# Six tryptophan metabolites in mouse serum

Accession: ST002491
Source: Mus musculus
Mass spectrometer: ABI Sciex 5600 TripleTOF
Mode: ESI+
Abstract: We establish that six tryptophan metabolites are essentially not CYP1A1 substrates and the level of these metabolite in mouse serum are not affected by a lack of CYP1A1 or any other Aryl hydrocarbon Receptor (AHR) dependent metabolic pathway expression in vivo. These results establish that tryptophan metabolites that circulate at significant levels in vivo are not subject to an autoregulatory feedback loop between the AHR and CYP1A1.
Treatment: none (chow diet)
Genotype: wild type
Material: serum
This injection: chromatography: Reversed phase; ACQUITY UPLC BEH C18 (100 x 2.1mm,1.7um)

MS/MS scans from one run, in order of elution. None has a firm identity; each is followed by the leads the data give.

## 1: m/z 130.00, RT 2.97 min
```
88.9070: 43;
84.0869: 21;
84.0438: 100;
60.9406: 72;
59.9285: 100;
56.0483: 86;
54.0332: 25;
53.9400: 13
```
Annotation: Reads as inorganic or metal-containing ion.

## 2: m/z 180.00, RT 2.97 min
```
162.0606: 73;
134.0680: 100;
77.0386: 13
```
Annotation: Reads as inorganic or metal-containing ion. A better scan would help confirm this.

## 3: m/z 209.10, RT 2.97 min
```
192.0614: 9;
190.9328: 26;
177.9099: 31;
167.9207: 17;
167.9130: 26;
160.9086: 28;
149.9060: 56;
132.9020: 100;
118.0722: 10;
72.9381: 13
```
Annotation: Reads as inorganic or metal-containing ion.

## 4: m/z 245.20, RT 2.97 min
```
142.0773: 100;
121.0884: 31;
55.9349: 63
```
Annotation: Reads as inorganic or metal-containing ion. A better scan would help confirm this.

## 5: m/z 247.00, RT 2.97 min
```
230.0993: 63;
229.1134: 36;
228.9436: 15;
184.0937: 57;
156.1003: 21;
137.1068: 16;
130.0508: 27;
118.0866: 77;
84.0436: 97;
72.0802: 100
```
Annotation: Reads as inorganic or metal-containing ion. A better scan would help confirm this.

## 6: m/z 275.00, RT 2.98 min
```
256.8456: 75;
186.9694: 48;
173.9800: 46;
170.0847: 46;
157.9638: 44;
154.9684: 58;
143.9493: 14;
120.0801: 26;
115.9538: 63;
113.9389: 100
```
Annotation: Reads as inorganic or metal-containing ion. A better scan would help confirm this.

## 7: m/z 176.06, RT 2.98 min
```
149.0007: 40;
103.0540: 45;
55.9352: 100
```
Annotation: Reads as inorganic or metal-containing ion. A better scan would help confirm this.

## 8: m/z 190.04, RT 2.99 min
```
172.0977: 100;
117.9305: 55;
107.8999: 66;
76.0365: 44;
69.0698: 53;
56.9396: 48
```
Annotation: Reads as inorganic or metal-containing ion. A better scan would help confirm this.

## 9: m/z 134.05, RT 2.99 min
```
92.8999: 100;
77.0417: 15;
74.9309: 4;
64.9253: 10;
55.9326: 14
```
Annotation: Reads as inorganic or metal-containing ion.

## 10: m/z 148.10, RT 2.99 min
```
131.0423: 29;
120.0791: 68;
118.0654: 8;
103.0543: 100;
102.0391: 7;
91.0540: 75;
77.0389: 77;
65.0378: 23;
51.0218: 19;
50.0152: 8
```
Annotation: Reads as inorganic or metal-containing ion. A better scan would help confirm this.

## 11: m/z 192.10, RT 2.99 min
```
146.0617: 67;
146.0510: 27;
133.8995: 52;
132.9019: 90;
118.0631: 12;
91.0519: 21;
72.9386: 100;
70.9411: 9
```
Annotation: Reads as inorganic or metal-containing ion. The spectrum may be mixed.

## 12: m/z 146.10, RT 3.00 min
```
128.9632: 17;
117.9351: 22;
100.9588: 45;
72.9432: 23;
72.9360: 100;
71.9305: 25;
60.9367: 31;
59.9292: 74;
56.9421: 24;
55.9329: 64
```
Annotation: Reads as inorganic or metal-containing ion.

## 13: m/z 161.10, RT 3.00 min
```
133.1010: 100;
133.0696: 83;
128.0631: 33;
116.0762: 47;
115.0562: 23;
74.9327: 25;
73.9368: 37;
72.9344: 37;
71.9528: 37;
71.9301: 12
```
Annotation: Reads as inorganic or metal-containing ion. A better scan would help confirm this.

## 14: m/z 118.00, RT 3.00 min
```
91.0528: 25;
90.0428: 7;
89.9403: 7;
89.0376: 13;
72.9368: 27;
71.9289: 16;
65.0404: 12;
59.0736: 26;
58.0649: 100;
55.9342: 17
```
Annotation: Reads as inorganic or metal-containing ion. A better scan would help confirm this.

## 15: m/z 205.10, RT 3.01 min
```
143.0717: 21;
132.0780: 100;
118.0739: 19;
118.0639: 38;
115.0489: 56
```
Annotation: Reads as inorganic or metal-containing ion. A better scan would help confirm this.

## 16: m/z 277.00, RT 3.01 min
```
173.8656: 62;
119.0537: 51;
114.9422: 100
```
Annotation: Reads as inorganic or metal-containing ion. A better scan would help confirm this.

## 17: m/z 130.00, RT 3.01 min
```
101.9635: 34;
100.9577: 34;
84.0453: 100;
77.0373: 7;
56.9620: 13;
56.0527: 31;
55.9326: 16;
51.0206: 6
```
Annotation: Reads as inorganic or metal-containing ion. A better scan would help confirm this.

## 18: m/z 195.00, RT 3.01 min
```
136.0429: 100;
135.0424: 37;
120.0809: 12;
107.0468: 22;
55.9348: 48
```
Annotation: Reads as inorganic or metal-containing ion. A better scan would help confirm this.

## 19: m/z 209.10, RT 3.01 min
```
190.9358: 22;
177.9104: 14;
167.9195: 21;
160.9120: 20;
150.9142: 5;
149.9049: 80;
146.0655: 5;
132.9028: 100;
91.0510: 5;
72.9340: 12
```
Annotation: Reads as inorganic or metal-containing ion.

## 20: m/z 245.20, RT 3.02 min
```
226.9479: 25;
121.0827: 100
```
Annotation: Reads as inorganic or metal-containing ion. A better scan would help confirm this.

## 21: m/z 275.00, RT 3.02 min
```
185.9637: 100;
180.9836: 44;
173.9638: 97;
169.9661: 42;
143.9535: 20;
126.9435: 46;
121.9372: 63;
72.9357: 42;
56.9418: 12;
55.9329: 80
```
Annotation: Reads as inorganic or metal-containing ion. A better scan would help confirm this.

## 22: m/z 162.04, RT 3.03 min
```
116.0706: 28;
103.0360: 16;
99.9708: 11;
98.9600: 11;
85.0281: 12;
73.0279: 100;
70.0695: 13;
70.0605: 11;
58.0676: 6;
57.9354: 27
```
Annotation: Low-mass fragments fit 85.0281 C4H5O2+, 73.0279 C3H5O2+. No formula scored well. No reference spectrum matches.

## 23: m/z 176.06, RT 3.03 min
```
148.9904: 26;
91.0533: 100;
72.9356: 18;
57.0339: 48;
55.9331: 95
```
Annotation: Reads as inorganic or metal-containing ion. A better scan would help confirm this.

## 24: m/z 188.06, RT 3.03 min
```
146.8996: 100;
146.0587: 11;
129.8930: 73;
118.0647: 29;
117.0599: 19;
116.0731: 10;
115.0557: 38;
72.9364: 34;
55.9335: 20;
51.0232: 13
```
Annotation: Reads as inorganic or metal-containing ion.

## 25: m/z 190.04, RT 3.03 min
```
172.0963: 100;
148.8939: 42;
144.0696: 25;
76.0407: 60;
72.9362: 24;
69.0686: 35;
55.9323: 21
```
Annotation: Reads as inorganic or metal-containing ion. A better scan would help confirm this.

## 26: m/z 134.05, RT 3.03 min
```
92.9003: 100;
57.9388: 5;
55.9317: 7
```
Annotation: Reads as inorganic or metal-containing ion.

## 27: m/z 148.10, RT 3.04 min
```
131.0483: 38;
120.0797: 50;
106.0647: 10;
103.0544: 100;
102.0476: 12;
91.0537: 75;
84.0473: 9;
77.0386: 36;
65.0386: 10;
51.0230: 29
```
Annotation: Reads as inorganic or metal-containing ion. A better scan would help confirm this.

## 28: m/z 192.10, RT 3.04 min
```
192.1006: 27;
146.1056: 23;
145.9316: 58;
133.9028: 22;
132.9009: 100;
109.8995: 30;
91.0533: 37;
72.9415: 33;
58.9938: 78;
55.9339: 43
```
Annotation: Reads as inorganic or metal-containing ion. A better scan would help confirm this.

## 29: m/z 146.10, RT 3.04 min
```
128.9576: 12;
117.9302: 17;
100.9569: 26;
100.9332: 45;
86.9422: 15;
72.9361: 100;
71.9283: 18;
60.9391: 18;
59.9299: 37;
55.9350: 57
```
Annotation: Reads as inorganic or metal-containing ion.

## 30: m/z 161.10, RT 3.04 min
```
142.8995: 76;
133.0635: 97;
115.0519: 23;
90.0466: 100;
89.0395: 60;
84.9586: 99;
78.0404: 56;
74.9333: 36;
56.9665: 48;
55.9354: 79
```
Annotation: Reads as inorganic or metal-containing ion. A better scan would help confirm this.

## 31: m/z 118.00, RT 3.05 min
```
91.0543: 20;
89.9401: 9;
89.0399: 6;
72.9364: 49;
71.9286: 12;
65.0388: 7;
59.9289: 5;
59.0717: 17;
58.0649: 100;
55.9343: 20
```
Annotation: Reads as inorganic or metal-containing ion.

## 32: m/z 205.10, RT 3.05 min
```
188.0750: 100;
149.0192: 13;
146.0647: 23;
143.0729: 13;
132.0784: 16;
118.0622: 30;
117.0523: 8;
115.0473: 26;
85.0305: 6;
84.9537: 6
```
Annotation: Reads as inorganic or metal-containing ion. A better scan would help confirm this.

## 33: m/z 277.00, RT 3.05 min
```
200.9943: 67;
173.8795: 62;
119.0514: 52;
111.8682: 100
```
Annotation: Reads as inorganic or metal-containing ion. A better scan would help confirm this.

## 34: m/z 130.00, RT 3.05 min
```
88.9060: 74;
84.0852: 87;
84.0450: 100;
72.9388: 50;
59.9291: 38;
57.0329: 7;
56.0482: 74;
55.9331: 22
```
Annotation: Reads as inorganic or metal-containing ion. A better scan would help confirm this.
